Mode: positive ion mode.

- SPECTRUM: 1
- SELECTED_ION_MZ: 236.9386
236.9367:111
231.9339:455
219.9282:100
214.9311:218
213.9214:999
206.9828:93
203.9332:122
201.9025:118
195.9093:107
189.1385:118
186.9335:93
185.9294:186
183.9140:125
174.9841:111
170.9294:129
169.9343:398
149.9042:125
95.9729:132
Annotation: Likely inorganic or metal-containing ion. Confidence 0.80. Retention time: 1.0 min.

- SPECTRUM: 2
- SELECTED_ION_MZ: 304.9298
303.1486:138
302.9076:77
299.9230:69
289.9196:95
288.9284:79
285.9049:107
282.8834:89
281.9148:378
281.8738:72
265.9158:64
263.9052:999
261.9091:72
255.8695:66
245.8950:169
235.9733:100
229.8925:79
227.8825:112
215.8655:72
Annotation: Likely inorganic or metal-containing ion. A better scan would help confirm this. Confidence 0.71. Retention time: 0.8 min.

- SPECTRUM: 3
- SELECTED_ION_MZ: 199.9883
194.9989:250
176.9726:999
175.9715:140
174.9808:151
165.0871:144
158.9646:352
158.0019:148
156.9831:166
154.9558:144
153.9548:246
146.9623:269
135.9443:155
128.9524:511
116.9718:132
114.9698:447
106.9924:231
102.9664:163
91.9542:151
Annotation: Likely inorganic or metal-containing ion. Confidence 0.80. Retention time: 0.7 min.

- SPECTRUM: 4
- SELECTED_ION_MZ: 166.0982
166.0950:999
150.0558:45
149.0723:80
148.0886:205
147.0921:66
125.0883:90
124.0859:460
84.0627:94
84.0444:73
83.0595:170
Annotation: Mass differences fit NH3 to 149.0723, H2O to 148.0886. Retention time: 8.8 min.

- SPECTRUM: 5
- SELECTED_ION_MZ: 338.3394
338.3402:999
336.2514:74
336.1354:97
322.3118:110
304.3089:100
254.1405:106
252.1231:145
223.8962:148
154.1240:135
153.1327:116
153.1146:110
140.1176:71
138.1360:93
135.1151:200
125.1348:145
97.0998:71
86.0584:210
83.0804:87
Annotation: Best ion formula, uncertain: C22H44NO+. A better scan would help confirm this. Retention time: 8.3 min.

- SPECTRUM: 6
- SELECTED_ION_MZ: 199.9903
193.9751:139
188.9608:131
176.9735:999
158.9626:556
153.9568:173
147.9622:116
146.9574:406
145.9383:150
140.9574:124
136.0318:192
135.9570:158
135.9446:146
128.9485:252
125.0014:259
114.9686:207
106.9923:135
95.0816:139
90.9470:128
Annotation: Likely inorganic or metal-containing ion. Confidence 0.80. Retention time: 2.4 min.

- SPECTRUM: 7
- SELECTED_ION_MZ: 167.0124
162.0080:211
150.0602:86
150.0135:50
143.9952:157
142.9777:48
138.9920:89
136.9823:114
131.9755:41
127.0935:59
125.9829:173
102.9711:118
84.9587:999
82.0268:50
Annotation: Likely inorganic or metal-containing ion. Confidence 0.80. Retention time: 0.7 min.

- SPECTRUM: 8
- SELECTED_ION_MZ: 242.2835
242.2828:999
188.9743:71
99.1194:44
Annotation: Best ion formula, uncertain: C16H36N+. A better scan would help confirm this. Retention time: 4.2 min.

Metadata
MS platform: maXis
Study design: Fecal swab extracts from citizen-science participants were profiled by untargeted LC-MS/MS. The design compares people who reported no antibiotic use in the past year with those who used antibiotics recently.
Run type: blank
Method: RP C18 LC-MS/MS positive, maXis qTOF
Study: AMG 500 antibiotics 09222016
